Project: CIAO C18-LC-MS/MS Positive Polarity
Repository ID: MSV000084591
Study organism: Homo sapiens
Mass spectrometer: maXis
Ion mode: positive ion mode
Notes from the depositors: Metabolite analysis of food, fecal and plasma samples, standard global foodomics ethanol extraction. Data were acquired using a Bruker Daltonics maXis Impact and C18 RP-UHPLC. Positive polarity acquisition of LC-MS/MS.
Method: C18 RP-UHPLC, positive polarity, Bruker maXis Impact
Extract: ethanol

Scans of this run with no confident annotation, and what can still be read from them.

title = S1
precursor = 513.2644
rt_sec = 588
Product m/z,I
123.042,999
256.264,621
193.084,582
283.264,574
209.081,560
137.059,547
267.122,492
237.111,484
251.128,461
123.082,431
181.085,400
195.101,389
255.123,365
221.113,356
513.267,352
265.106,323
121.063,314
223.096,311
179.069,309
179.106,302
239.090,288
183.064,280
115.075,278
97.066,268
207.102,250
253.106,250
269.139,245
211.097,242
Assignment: Small ions: 97.066 C6H9O+. Formula: undetermined. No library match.

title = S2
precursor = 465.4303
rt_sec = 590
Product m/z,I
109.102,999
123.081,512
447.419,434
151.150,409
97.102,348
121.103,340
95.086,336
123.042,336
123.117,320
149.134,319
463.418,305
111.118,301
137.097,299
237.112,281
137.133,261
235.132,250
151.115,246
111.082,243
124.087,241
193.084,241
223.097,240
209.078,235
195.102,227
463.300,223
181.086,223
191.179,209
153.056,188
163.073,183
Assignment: Tentative composition C30H57O3+.

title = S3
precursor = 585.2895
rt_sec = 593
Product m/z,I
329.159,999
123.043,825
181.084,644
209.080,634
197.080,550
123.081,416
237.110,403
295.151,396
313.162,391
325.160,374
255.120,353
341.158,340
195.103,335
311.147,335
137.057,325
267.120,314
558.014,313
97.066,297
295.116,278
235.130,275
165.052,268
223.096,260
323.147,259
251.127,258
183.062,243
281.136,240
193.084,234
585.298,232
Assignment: Small ions: 97.066 C6H9O+. Formula: undetermined. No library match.

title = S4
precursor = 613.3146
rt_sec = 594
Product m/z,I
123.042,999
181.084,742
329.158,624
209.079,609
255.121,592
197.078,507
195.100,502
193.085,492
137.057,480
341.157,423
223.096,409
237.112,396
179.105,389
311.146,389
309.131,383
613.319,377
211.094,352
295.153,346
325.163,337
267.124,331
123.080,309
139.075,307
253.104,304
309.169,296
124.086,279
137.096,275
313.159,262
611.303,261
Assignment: Formula: undetermined. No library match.

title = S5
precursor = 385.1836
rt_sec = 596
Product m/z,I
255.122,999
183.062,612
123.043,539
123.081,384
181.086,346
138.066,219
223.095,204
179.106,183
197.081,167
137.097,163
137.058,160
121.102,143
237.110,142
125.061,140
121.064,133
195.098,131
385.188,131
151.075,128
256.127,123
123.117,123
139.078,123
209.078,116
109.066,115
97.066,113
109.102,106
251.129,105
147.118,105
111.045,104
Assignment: Small ions: 147.118 C11H15+, 138.066 C6H8N3O+, 125.061 C7H9O2+, 111.045 C6H7O2+, 109.102 C8H13+, 97.066 C6H9O+. Formula candidates: C15H25N6O6+, score 0.10. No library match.

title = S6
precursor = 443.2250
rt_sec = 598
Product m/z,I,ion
123.043,999,
123.081,644,
255.121,527,
181.084,502,C8H14NaO3+
197.079,474,
183.064,454,C7H12NaO4+
443.227,435,C20H36NaO9+ precursor
237.111,351,
137.057,336,
97.066,332,C6H9O+
195.100,318,
99.045,294,C5H7O2+
165.052,282,
137.096,269,
121.101,257,
179.106,237,
239.091,237,C10H16NaO5+
209.080,230,
177.092,224,C11H13O2+
313.161,223,
139.076,217,C8H11O2+
253.106,211,C11H18NaO5+
223.097,198,C12H15O4+
163.074,196,C8H12NaO2+
235.132,189,C12H20NaO3+
211.094,187,
237.149,183,
207.102,180,
Assignment: Likely formula C20H36O9 ([M+Na]+, ion C20H36NaO9+). (p = 0.71)

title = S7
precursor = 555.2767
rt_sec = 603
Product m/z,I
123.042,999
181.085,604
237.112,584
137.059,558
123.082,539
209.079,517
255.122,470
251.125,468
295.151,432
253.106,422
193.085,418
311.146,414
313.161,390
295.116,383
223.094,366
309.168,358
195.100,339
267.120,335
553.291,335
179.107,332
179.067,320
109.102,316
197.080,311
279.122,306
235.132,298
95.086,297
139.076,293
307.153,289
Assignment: Small ions: 109.102 C8H13+, 95.086 C7H11+. Formula: undetermined. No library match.

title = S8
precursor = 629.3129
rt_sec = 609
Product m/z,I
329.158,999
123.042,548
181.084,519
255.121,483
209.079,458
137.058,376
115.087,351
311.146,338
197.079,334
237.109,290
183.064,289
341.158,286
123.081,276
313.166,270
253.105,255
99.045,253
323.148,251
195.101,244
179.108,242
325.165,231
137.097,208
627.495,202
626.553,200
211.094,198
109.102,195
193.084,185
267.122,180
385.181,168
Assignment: Small ions: 115.087 C5H11N2O+, 109.102 C8H13+, 99.045 C5H7O2+. Formula: undetermined. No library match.

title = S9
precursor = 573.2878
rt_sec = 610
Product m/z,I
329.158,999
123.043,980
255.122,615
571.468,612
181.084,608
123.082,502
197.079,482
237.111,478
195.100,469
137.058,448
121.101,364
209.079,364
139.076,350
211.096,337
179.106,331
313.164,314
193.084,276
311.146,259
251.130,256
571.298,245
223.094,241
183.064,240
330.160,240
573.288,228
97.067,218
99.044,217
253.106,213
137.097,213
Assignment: Formula candidates: C26H46NaO12+, score 0.14. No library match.

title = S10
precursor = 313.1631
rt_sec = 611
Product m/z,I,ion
123.082,999,
181.085,917,C8H14NaO3+
123.043,468,
109.103,442,C8H13+
111.081,391,C7H11O+
183.065,376,C7H12NaO4+
149.097,310,C10H13O+
119.088,307,
97.066,285,C6H9O+
109.066,262,C7H9O+
139.077,247,
113.060,247,C6H9O2+
313.163,235,C14H26NaO6+ precursor
237.110,228,
121.102,221,
137.099,210,
135.120,205,
95.086,203,C7H11+
135.081,200,C9H11O+
121.065,194,C8H9O+
125.097,185,C8H13O+
107.087,181,C8H11+
149.132,175,C11H17+
177.092,175,C11H13O2+
151.111,165,C8H16NaO+
145.103,158,C11H13+
153.091,157,
139.111,156,
Assignment: Tentative composition C14H26NaO6+. This spectrum alone may not be enough to confirm it. (p = 0.66)

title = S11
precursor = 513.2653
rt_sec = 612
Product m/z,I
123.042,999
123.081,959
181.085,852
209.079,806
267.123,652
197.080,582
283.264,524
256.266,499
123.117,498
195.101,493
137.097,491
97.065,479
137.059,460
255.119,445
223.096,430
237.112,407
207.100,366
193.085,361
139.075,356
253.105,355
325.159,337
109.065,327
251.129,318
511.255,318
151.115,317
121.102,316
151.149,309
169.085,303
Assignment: Small ions: 151.149 C11H19+, 123.117 C9H15+. Formula: undetermined. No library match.

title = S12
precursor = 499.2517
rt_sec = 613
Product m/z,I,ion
123.043,999,
255.120,558,
209.078,538,
195.101,503,
123.081,491,
237.111,401,
181.084,370,C8H14NaO3+
193.085,368,C9H14NaO3+
137.058,348,
183.064,343,C7H12NaO4+
177.089,341,C9H14NaO2+
179.105,301,
197.080,292,
97.066,281,C6H9O+
223.096,276,C10H16NaO4+
179.070,271,
497.269,244,
107.088,235,
121.103,235,
163.075,225,C8H12NaO2+
124.086,224,
367.169,208,
235.131,199,C12H20NaO3+
109.102,197,C8H13+
295.153,195,C14H24NaO5+
121.064,191,
139.077,188,C8H11O2+
253.106,184,C11H18NaO5+
Assignment: Tentative composition C23H40NaO10+. (p = 0.56)

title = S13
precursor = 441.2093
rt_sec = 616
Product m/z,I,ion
123.043,999,
123.082,701,
237.111,551,
209.077,533,
137.058,528,
181.085,512,C8H14NaO3+
124.088,463,
255.120,457,
235.132,432,C12H20NaO3+
109.102,420,C8H13+
121.103,413,
179.106,362,
197.078,346,
97.066,334,C6H9O+
439.227,334,
123.119,310,
193.082,310,
139.075,308,
253.106,286,C11H18NaO5+
195.099,281,
267.122,274,C12H20NaO5+
221.114,260,
311.142,255,
183.064,251,C7H12NaO4+
121.062,249,C6H10NaO+
251.126,246,C12H20NaO4+
95.086,246,C7H11+
223.095,242,C10H16NaO4+
Assignment: Likely formula C20H34O9 ([M+Na]+, ion C20H34NaO9+). This scan alone may not settle the call. (p = 0.77)

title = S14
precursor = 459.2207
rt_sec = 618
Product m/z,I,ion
123.043,999,
123.081,977,
255.120,768,
197.079,527,
97.066,429,
137.057,424,
181.086,414,
137.097,409,
139.075,404,C8H11O2+
269.135,355,
109.104,349,
113.060,281,C6H9O2+
121.102,275,
183.064,261,C7H12NaO4+
209.082,258,
195.099,240,
325.161,240,
329.158,228,C14H26NaO7+
121.063,227,C6H10NaO+
169.087,210,C9H13O3+
111.083,206,
109.066,200,C7H9O+
237.112,199,
124.088,197,
311.148,195,C14H24NaO6+
99.043,190,C3H8NaO2+
211.096,182,C9H16NaO4+
179.107,177,
Assignment: Tentative composition C20H36NaO10+. Another ion of the same compound would help confirm this. (p = 0.58)

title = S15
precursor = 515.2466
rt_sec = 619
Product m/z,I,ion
123.042,999,
123.081,872,
137.058,769,
181.084,672,C6H9N6O+
197.078,617,
209.079,598,
237.110,595,
255.121,524,
139.075,487,C6H9N3O+•
195.099,484,
283.263,401,C14H31N6+
267.120,349,
513.268,349,
97.067,344,
183.063,338,C4H11N2O6+
109.103,323,C8H13+
179.106,306,
179.068,303,
124.088,288,C6H10N3+
193.085,278,C7H9N6O+
512.502,268,
269.140,267,
169.085,255,C7H11N3O2+•
271.117,247,
253.106,242,
163.074,241,C6H7N6+
325.164,230,
123.117,229,C9H15+
Assignment: Tentative composition C21H35N6O9+. This spectrum alone may not be enough to confirm it. (p = 0.71)

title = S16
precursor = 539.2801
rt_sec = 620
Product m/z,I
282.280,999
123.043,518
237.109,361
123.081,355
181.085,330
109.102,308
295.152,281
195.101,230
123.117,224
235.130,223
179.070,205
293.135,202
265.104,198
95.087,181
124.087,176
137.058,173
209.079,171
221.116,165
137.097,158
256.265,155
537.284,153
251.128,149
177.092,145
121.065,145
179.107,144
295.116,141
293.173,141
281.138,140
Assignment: Small ions: 123.117 C9H15+, 109.102 C8H13+, 95.087 C7H11+. Formula: undetermined. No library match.

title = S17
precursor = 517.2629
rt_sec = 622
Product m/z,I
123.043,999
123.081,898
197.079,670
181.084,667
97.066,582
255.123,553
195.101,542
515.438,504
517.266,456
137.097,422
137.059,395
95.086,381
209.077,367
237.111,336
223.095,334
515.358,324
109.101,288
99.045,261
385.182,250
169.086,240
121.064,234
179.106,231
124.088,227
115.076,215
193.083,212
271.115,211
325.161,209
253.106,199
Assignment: Small ions: 115.076 C6H11O2+, 109.101 C8H13+, 99.045 C5H7O2+, 97.066 C6H9O+, 95.086 C7H11+. Formula: undetermined. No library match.

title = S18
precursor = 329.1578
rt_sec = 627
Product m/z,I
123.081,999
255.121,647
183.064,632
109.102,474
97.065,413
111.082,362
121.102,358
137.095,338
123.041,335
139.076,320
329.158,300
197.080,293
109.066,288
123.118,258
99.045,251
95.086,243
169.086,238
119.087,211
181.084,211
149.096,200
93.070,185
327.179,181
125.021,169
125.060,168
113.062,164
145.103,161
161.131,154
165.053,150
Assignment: Small ions: 123.118 C9H15+, 111.082 C7H11O+, 109.102 C8H13+, 109.066 C7H9O+, 99.045 C5H7O2+, 97.065 C6H9O+, 95.086 C7H11+, 93.070 C7H9+. Formula: undetermined. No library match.

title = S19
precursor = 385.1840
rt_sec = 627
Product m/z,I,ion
255.119,999,
123.081,680,
123.042,615,
183.064,589,C7H12NaO4+
181.085,379,C8H14NaO3+
121.064,377,C6H10NaO+
139.075,324,
111.082,265,C7H11O+
137.097,260,
109.101,243,C8H13+
179.105,242,
97.067,233,
197.078,228,
121.102,222,
137.059,220,
169.089,202,
107.087,197,C8H11+
253.103,185,
109.067,165,
124.086,165,
209.077,165,
125.060,158,C7H9O2+
99.045,155,C5H7O2+
138.066,149,
177.090,149,C9H14NaO2+
119.087,148,C9H11+
195.103,145,
115.075,141,C6H11O2+
Assignment: Tentative composition C17H30NaO8+. Another ion of the same compound would help confirm this. (p = 0.71)
